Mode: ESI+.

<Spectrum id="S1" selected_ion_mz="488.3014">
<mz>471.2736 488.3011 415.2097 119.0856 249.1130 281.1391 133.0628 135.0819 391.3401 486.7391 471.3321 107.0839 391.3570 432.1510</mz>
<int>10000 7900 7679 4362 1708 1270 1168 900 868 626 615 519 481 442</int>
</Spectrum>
Ion formula probably C28H42NO6+. A better scan would help confirm this. Confidence 0.85. RT = 80 s.
Assigned peaks: 119.0856 C9H11+ | 249.1130 C14H17O4+ | 281.1391 C15H21O5+ | 415.2097 C24H31O6+ loss of C4H11N | 471.2736 C28H39O6+ loss of NH3 | 488.3011 C28H42NO6+ (precursor)

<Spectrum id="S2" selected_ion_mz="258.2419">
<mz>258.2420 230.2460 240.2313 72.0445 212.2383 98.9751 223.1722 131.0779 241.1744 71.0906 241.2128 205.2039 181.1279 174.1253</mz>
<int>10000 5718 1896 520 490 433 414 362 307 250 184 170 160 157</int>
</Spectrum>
Ion formula probably C15H32NO2+. Confidence 0.79. RT = 77 s.
Assigned peaks: 72.0445 C3H6NO+ | 212.2383 C14H30N+ loss of CH2O2 | 230.2460 C14H32NO+ loss of CO | 240.2313 C15H30NO+ loss of H2O | 258.2420 C15H32NO2+ (precursor)

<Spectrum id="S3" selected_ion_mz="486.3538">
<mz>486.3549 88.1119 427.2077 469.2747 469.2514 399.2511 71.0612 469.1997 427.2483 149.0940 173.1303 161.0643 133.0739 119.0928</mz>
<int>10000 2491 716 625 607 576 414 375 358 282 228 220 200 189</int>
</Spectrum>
Low-mass fragments fit 88.1119 C5H14N+, 71.0612 C3H7N2+. RT = 78 s

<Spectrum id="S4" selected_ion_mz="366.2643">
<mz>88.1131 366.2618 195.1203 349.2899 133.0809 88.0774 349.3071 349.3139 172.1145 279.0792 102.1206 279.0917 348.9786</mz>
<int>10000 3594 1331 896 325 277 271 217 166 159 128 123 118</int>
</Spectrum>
Ranked ion formulas (unconfirmed): C21H36NO4+ (score 0.35, explains 34%). Low-mass fragments fit 88.1131 C5H14N+. RT = 82 s

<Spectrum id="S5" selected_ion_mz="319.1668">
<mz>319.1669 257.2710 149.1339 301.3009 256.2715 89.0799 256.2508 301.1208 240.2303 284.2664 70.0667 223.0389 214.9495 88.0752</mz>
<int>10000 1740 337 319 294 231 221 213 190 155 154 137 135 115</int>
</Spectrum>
Composition C20H24NaO2+; not identified further. This ion alone may not settle the call. RT = 79 s

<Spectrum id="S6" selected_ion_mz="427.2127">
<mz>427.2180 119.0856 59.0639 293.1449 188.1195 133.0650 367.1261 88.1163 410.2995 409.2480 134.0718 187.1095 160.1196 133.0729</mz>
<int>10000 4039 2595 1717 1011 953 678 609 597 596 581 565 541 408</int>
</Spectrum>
Low-mass fragments fit 119.0856 C9H11+. RT = 71 s

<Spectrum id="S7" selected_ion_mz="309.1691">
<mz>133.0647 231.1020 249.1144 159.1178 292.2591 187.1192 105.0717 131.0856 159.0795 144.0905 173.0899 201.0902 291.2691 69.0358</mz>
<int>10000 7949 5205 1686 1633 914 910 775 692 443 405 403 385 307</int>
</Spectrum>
Ion formula probably C17H25O5+. A better scan would help confirm this. Confidence 0.73. RT = 77 s.
Assigned peaks: 131.0856 C10H11+ | 133.0647 C9H9O+ | 159.0795 C11H11O+ | 231.1020 C14H15O3+ loss of C3H10O2

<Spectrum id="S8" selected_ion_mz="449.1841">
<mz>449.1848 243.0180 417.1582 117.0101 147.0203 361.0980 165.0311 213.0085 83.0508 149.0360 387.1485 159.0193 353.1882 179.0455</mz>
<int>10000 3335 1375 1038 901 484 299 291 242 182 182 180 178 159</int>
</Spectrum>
Ion formula probably C20H35O7P2+. Confidence 0.58. RT = 72 s.
Assigned peaks: 147.0203 C5H8O3P+ | 149.0360 C5H10O3P+ | 159.0193 C6H8O3P+ | 165.0311 C5H10O4P+ | 179.0455 C6H12O4P+ | 243.0180 C6H13O6P2+ | 353.1882 C19H30O4P+ loss of CH5O3P | 361.0980 C15H23O6P2+ loss of C5H12O | 387.1485 C18H29O5P2+ loss of C2H6O2 | 417.1582 C19H31O6P2+ loss of CH4O | 449.1848 C20H35O7P2+ (precursor)

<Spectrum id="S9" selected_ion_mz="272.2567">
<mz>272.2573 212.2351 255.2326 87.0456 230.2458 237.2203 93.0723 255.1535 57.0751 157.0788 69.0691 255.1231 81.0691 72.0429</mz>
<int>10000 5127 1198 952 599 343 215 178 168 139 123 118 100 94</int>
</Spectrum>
Mass differences fit C2H2O to 230.2458, C2H4O2 to 212.2351. RT = 79 s

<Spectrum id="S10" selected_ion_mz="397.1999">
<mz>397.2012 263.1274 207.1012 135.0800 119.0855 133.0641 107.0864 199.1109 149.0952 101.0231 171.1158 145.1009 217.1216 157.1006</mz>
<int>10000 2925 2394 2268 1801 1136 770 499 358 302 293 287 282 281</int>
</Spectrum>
Ion formula probably C24H29O5+. Confidence 0.58. RT = 69 s.
Possible structures for C24H30O6 [M+H-H2O]+ (probability): Dimethyldibenzylidene sorbitol, Cc1ccc(C2OC3COC(c4ccc(C)c(C)c4)OC3C(C(O)CO)O2)cc1C, p=0.10 | Cc1cc(C)cc(C2OC3COC(c4cc(C)cc(C)c4)OC3C(C(O)CO)O2)c1, p=0.03 | none of these, p=0.87
Assigned peaks: 101.0231 C4H5O3+ | 107.0864 C8H11+ | 119.0855 C9H11+ | 133.0641 C9H9O+ | 135.0800 C9H11O+ | 145.1009 C11H13+ | 149.0952 C10H13O+ | 157.1006 C12H13+ | 171.1158 C13H15+ | 199.1109 C14H15O+ | 207.1012 C12H15O3+ | 217.1216 C14H17O2+ | 263.1274 C15H19O4+ | 397.2012 C24H29O5+ (precursor)

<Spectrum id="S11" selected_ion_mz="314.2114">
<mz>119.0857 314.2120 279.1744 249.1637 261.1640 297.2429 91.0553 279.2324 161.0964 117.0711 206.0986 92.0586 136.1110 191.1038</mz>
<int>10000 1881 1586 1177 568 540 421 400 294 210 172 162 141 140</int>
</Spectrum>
Ion C20H28NO2+, likely [M+NH4]+ of C20H24O2; structure open. Confidence 0.79. RT = 77 s.
Assigned peaks: 119.0857 C9H11+ | 249.1637 C19H21+ loss of CH7NO2 | 261.1640 C20H21+ loss of 2 H2O + NH3 | 279.1744 C20H23O+ loss of H2O + NH3 | 314.2120 C20H28NO2+ (precursor)

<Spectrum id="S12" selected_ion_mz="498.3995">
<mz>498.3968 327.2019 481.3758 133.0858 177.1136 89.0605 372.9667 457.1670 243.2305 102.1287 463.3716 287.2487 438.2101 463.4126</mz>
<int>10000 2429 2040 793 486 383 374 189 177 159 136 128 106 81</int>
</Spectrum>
Ion C25H56NO8+, likely [M+NH4]+ of C25H52O8; structure open. Likely class: Organooxygen compounds. Confidence 0.97. RT = 78 s.
Possible structures for C25H52O8 [M+NH4]+ (probability): CCCCCCCCCCCOCCOCCOCCOCCOCCOCCOCCO, p=0.30 | CCCCCCCCCC(C)OCCOCCOCCOCCOCCOCCOCCO (in silico), p=0.06 | none of these, p=0.64
Assigned peaks: 89.0605 C4H9O2+ | 133.0858 C6H13O3+ | 177.1136 C11H15NO+• | 243.2305 C15H31O2+ | 327.2019 C14H31O8+ | 481.3758 C25H53O8+ loss of NH3 | 498.3968 C25H56NO8+ (precursor)

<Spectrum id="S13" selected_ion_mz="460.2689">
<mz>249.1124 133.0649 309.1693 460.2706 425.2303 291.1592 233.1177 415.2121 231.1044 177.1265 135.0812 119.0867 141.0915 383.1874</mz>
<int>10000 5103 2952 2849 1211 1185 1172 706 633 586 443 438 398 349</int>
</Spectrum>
Ion C26H38NO6+, likely [M+NH4]+ of C26H34O6; structure open. Confidence 0.82. RT = 80 s.
Assigned peaks: 133.0649 C9H9O+ | 135.0812 C9H11O+ | 177.1265 C12H17O+ | 233.1177 C14H17O3+ | 249.1124 C14H17O4+ | 291.1592 C17H23O4+ | 309.1693 C17H25O5+ | 415.2121 C24H31O6+ loss of C2H7N | 425.2303 C26H33O5+ loss of H2O + NH3 | 460.2706 C26H38NO6+ (precursor)

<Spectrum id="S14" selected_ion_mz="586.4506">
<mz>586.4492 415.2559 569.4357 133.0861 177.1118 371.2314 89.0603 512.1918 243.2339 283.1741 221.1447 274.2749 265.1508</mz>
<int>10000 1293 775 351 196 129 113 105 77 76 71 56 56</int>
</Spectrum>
Ion C29H64NO10+, likely [M+NH4]+ of C29H60O10; structure open. A better scan would help confirm this. Confidence 0.70. RT = 75 s.
Possible structures for C29H60O10 [M+NH4]+ (probability): CCCCCCCCCCCOCCOCCOCCOCCOCCOCCOCCOCCOCCO, p=0.39 | none of these, p=0.61
Assigned peaks: 89.0603 C4H9O2+ | 133.0861 C6H13O3+ | 177.1118 C8H17O4+ | 274.2749 C16H36NO2+ | 283.1741 C12H27O7+ | 415.2559 C18H39O10+ | 586.4492 C29H64NO10+ (precursor)

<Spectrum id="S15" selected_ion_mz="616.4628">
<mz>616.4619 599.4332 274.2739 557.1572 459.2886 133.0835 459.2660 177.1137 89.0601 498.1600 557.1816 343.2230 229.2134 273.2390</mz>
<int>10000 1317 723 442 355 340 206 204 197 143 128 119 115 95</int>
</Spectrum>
Composition C30H66NO11+; not identified further. Likely class: Organooxygen compounds. A better scan would help confirm this. Confidence 0.97. RT = 65 s.
Assigned peaks: 89.0601 C4H9O2+ | 177.1137 C11H15NO+• | 274.2739 C16H36NO2+ | 599.4332 C30H63O11+ loss of NH3 | 616.4619 C30H66NO11+ (precursor)

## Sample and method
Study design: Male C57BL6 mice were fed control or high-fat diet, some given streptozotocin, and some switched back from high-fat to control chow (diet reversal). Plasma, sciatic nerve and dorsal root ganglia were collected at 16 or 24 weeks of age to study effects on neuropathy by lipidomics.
Run type: pooled QC
Project: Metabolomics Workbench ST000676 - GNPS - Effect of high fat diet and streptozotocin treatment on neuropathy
